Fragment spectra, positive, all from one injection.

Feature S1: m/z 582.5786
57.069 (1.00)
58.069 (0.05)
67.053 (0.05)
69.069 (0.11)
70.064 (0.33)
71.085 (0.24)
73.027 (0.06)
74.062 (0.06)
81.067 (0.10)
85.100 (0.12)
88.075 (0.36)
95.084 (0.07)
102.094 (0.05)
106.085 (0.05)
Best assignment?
Candidate ion formulas, none certain: C37H76NO3+ (78% of fragment height). If right, neutral C37H75NO3, [M+H]+. If C37H76NO3+: main product ions: 106.085 C4H12NO2+, 95.084 C7H11+, 88.075 C4H10NO+, 85.100 C6H13+, 73.027 C3H5O2+, 71.085 C5H11+, 70.064 C4H8N+, 69.069 C5H9+, 67.053 C5H7+, 57.069 C4H9+. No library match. Retention time: 184 s.

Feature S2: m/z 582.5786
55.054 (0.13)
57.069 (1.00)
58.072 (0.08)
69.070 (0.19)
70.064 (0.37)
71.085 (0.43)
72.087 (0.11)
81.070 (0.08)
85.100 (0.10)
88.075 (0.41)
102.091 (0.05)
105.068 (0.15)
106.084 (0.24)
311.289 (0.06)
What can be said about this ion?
Candidate ion formulas, none certain: C37H76NO3+ (74% of fragment height). If right, neutral C37H75NO3, [M+H]+. If C37H76NO3+: assigned ions: 105.068 C8H9+, 102.091 C5H12NO+, 88.075 C4H10NO+, 85.100 C6H13+, 81.070 C6H9+, 71.085 C5H11+, 70.064 C4H8N+, 69.070 C5H9+, 57.069 C4H9+, 55.054 C4H7+. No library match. Retention time: 185 s.

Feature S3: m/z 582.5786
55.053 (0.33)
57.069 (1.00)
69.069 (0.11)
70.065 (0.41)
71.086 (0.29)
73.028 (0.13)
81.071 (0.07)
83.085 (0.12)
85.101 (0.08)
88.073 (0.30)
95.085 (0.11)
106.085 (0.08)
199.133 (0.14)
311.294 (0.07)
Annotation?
Candidate ion formulas, none certain: C37H76NO3+ (87% of fragment height). If right, neutral C37H75NO3, [M+H]+. If C37H76NO3+: main product ions: 311.294 C20H39O2+, 199.133 C11H19O3+, 106.085 C4H12NO2+, 95.085 C7H11+, 85.101 C6H13+, 83.085 C6H11+, 81.071 C6H9+, 73.028 C3H5O2+, 71.086 C5H11+, 70.065 C4H8N+, 69.069 C5H9+, 57.069 C4H9+, 55.053 C4H7+. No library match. Retention time: 186 s.

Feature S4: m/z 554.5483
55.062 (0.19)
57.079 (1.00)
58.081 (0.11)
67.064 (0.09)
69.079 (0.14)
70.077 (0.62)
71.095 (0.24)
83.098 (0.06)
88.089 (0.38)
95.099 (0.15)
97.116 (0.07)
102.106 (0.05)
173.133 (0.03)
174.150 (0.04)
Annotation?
Ion formula probably C35H72NO3+. This scan alone may not settle the call. Much of the strong signal is not assigned to this ion. Retention time: 188 s.

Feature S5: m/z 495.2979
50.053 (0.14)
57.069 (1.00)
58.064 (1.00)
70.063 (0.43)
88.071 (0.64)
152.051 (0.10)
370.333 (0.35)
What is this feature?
Small ions: 70.063 C4H8N+, 58.064 C3H8N+, 57.069 C4H9+. Commonly read as 70.063 (proline immonium), though other structures fit. No formula scored well. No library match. Retention time: 189 s.

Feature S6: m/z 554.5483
55.053 (0.07) (C4H7+)
57.069 (1.00) (C4H9+)
58.072 (0.19)
67.053 (0.20) (C5H7+)
69.069 (0.10) (C5H9+)
70.063 (0.61)
71.085 (0.39) (C5H11+)
81.069 (0.18) (C6H9+)
85.099 (0.17)
88.074 (0.57)
102.088 (0.15)
109.101 (0.10) (C8H13+)
250.150 (0.07)
329.188 (0.07)
Best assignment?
Ion formula probably C35H72NO3+. Confidence 0.88. Retention time: 191 s.

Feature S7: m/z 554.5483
55.053 (0.13) (C4H7+)
57.069 (1.00) (C4H9+)
58.071 (0.10)
67.053 (0.06) (C5H7+)
69.069 (0.09) (C5H9+)
70.063 (0.54)
71.084 (0.29) (C5H11+)
81.069 (0.06) (C6H9+)
88.074 (0.56)
95.084 (0.08) (C7H11+)
102.091 (0.12)
158.098 (0.06)
212.144 (0.06)
213.084 (0.06)
Identity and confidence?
Ion formula probably C35H72NO3+. Confidence 0.88. Retention time: 192 s.

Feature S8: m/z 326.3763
55.053 (0.11) (C4H7+)
56.047 (0.09)
57.069 (0.63) (C4H9+)
58.066 (1.00) (C3H8N+)
59.068 (0.04)
71.074 (0.08)
117.066 (0.05)
What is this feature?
Ion C22H48N+, likely [M]+ of C22H48N; structure open. Class: Organonitrogen compounds. Confidence 0.82. Retention time: 192 s.
Structure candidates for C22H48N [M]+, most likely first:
- Didecyl-dimethylammonium, CCCCCCCCCC[N+](C)(C)CCCCCCCCCC, p=0.30
- other, p=0.70

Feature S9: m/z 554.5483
55.016 (0.05) (C3H3O+)
55.054 (0.08) (C4H7+)
57.069 (1.00) (C4H9+)
58.064 (0.09)
58.071 (0.05)
67.054 (0.12) (C5H7+)
69.069 (0.15) (C5H9+)
70.065 (0.40)
71.085 (0.29) (C5H11+)
72.089 (0.06)
81.068 (0.06) (C6H9+)
85.100 (0.09) (C6H13+)
88.075 (0.43)
102.092 (0.06)
Identity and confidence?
Ion formula probably C35H72NO3+. Confidence 0.88. Retention time: 192 s.

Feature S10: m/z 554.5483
55.052 (0.07) (C4H7+)
57.070 (1.00) (C4H9+)
58.071 (0.16)
67.054 (0.07) (C5H7+)
70.064 (0.31)
71.085 (0.19) (C5H11+)
72.087 (0.06)
73.023 (0.06)
81.070 (0.10) (C6H9+)
83.085 (0.09) (C6H11+)
85.101 (0.10) (C6H13+)
88.075 (0.27)
102.091 (0.10)
106.084 (0.07)
Annotation?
Ion formula probably C35H72NO3+. Confidence 0.88. Retention time: 193 s.

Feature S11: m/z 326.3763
57.068 (0.42)
58.064 (1.00) (C3H8N+)
59.072 (0.09)
74.095 (0.07) (C4H12N+)
187.113 (0.15)
What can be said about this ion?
Ion C22H48N+, likely [M]+ of C22H48N; structure open. Class: Organonitrogen compounds. Confidence 0.84. Retention time: 193 s.
Structure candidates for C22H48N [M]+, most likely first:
- Didecyl-dimethylammonium, CCCCCCCCCC[N+](C)(C)CCCCCCCCCC, p=0.30
- other, p=0.70

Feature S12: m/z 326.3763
55.055 (0.12) (C4H7+)
56.060 (0.05)
57.070 (0.87) (C4H9+)
58.065 (1.00) (C3H8N+)
59.067 (0.09)
198.116 (0.10)
Identity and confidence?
Ion C22H48N+, likely [M]+ of C22H48N; structure open. Class: Organonitrogen compounds. Confidence 0.85. Retention time: 193 s.
Structure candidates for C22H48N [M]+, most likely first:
- Didecyl-dimethylammonium, CCCCCCCCCC[N+](C)(C)CCCCCCCCCC, p=0.30
- other, p=0.70

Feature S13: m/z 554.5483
55.052 (0.08)
57.069 (1.00) (C4H9+)
58.064 (0.04)
67.055 (0.15) (C5H7+)
69.070 (0.09) (C5H9+)
70.065 (0.60)
71.085 (0.28) (C5H11+)
81.070 (0.12) (C6H9+)
83.083 (0.10)
88.075 (0.39)
95.081 (0.06)
102.088 (0.10)
212.146 (0.05)
418.973 (0.04)
What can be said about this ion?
Ion formula probably C35H72NO3+. Confidence 0.88. Retention time: 193 s.

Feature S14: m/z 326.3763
55.053 (0.11) (C4H7+)
56.049 (0.09)
57.068 (0.17) (C4H9+)
58.065 (1.00) (C3H8N+)
59.069 (0.07)
72.076 (0.03)
94.061 (0.11)
117.059 (0.03)
280.101 (0.04)
Identity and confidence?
Ion C22H48N+, likely [M]+ of C22H48N; structure open. Class: Organonitrogen compounds. Confidence 0.84. Retention time: 194 s.
Structure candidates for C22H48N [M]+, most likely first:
- Didecyl-dimethylammonium, CCCCCCCCCC[N+](C)(C)CCCCCCCCCC, p=0.24
- other, p=0.76

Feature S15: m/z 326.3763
55.054 (0.17) (C4H7+)
56.050 (0.08)
57.072 (0.35)
58.065 (1.00) (C3H8N+)
59.069 (0.06)
72.046 (0.04)
Best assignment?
Ion C22H48N+, likely [M]+ of C22H48N; structure open. Class: Organonitrogen compounds. Confidence 0.85. Retention time: 195 s.
Structure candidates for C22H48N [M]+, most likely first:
- Didecyl-dimethylammonium, CCCCCCCCCC[N+](C)(C)CCCCCCCCCC, p=0.24
- other, p=0.76

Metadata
Source: Antarctic bacteria
Acquired on: Agilent QTOF
Study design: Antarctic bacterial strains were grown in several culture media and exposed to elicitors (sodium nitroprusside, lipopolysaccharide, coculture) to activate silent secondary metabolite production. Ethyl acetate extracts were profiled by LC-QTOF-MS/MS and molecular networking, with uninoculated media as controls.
This injection: medium: IMA
Dataset: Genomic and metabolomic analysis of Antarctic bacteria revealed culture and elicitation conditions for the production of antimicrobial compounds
Keywords: Metabolome, Antarctic, Bacteria
